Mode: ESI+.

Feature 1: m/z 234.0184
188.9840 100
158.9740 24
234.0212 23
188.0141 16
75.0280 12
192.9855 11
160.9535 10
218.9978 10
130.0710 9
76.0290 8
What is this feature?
Reads as inorganic or metal-containing ion. Observed at 1007 s.

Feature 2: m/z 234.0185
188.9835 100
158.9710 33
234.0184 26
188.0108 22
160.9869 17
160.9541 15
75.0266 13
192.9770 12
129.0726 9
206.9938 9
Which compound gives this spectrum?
Reads as inorganic or metal-containing ion. Observed at 1017 s.

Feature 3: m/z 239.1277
163.0765 100 C10H11O2+ (C3H8O2 lost)
221.1955 12
193.0451 10
239.1267 8 precursor
117.0931 7
59.0522 6
165.0045 6
105.0323 5 C7H5O+
221.1517 5
222.1162 4
What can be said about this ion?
Likely formula C13H18O4 ([M+H]+, ion C13H19O4+). Class: Benzene and substituted derivatives. A better scan would help confirm this. Observed at 1007 s.
Candidates for C13H18O4 [M+H]+, with the chance of each: 1-(2-hydroxypropoxy)propan-2-yl benzoate, CC(O)COCC(C)OC(=O)c1ccccc1: 16% | 1-(1-hydroxypropan-2-yloxy)propan-2-yl benzoate, CC(CO)OCC(C)OC(=O)c1ccccc1: 5% | 2-(2-hydroxypropoxy)propyl benzoate, CC(O)COC(C)COC(=O)c1ccccc1: 3% | 3-(3-hydroxypropoxy)propyl benzoate, O=C(OCCCOCCCO)c1ccccc1: 3% | other: 73%

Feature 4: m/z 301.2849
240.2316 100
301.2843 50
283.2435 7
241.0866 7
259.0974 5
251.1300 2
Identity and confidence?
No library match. Candidate ion formulas, none certain: C17H37N2O2+ (score 0.10, explains 36%). Observed at 1037 s.

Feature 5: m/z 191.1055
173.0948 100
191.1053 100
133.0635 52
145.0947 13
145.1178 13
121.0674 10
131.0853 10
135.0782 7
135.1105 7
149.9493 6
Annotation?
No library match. Candidate ion formulas, none certain: C12H15O2+ (score 0.92, explains 39%). The first would be C12H14O2 as [M+H]+. If C12H15O2+: assigned ions: 173.0948 C12H13O+, 133.0635 C9H9O+, 131.0853 C10H11+. Mass differences fit H2O to 173.0948. Observed at 1007 s.

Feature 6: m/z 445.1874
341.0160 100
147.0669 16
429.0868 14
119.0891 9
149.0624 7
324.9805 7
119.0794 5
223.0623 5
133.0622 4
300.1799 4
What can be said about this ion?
Reads as siloxane background ion. Observed at 1056 s.

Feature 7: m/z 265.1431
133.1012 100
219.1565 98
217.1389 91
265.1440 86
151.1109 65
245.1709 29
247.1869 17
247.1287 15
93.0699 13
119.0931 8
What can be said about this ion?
Composition C15H21O4+; not identified further. A better scan would help confirm this. Observed at 1009 s.

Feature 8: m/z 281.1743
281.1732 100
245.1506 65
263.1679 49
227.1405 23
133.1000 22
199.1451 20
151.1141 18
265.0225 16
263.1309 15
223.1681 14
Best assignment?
Composition C16H25O4+; not identified further. Observed at 1020 s.

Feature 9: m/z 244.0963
216.1009 100 C13H14NO2+ (CO lost)
198.0900 44 C13H12NO+ (CH2O2 lost)
170.0960 28 C12H12N+ (C2H2O3 lost)
168.0850 4
226.1806 3
226.0833 3
131.0480 3
What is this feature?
[M+H]+ of C14H13NO3; best candidate, uncertain: 2-(2-formylpyrrol-1-yl)-3-phenylpropanoic acid, O=Cc1cccn1C(Cc1ccccc1)C(=O)O. Observed at 1013 s.
Candidates for C14H13NO3 [M+H]+, with the chance of each: 2-(2-formylpyrrol-1-yl)-3-phenylpropanoic acid, O=Cc1cccn1C(Cc1ccccc1)C(=O)O: 66% | O=C(O)C1=CCC2C(Cc3ccccc3)C(=O)N12: 4% | other: 30%

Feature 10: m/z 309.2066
291.1977 100 C18H27O3+ (H2O lost)
273.1841 75 C18H25O2+ (2 H2O lost)
263.2015 21 C17H27O2+ (CH2O2 lost)
309.2062 20 precursor
291.2646 8
227.1781 7 C17H23+ (CH6O4 lost)
151.1443 7
221.1515 7
159.1083 6
147.1138 6
Best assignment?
Likely formula C18H28O4 ([M+H]+, ion C18H29O4+). A better scan would help confirm this. Observed at 1009 s.

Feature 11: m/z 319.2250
301.2177 100 C20H29O2+ (H2O lost)
271.2056 74 C19H27O+ (CH4O2 lost)
319.2275 65 precursor
165.0893 45
191.1073 43 C12H15O2+
283.2044 42 C20H27O+ (2 H2O lost)
205.1259 37
187.1127 17 C13H15O+
173.1007 17
149.1325 13 C11H17+
Annotation?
Likely formula C20H30O3 ([M+H]+, ion C20H31O3+). Observed at 1027 s.

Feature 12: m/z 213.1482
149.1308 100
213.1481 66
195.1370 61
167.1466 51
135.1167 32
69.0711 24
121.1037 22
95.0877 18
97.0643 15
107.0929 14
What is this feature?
Composition C12H21O3+; not identified further. Observed at 1008 s.

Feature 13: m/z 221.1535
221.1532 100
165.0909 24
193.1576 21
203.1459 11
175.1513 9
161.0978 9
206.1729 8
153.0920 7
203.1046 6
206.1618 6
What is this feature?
Composition C14H21O2+; not identified further. Observed at 1011 s.

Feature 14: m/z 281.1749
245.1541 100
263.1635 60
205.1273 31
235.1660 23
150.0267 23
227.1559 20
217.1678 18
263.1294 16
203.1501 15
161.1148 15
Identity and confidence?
Likely formula C16H24O4 ([M+H]+, ion C16H25O4+). Observed at 1009 s.

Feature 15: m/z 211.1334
211.1339 100 precursor
193.1216 52 C12H17O2+ (H2O lost)
175.1118 8 C12H15O+ (2 H2O lost)
147.1199 6
157.0974 5
133.0989 4
81.0344 4 C5H5O+
111.0795 3 C7H11O+
175.1491 3
95.0536 3
What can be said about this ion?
Likely formula C12H18O3 ([M+H]+, ion C12H19O3+). Observed at 1039 s.

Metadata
Instrument: TripleTOF 5600
Study design: Aspergillus sydowii was grown at optimal (1 M) and saturated (5.13 M) NaCl to study the metabolome under hypersaline stress. Culture supernatants were compared with their matching salt media controls without the fungus.
Preparation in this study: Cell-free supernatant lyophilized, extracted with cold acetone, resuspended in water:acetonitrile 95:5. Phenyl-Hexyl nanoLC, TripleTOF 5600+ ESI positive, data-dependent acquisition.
Run details: run type: pooled QC; method: TripleTOF 5600+ positive, Phenyl-Hexyl nanoLC
Data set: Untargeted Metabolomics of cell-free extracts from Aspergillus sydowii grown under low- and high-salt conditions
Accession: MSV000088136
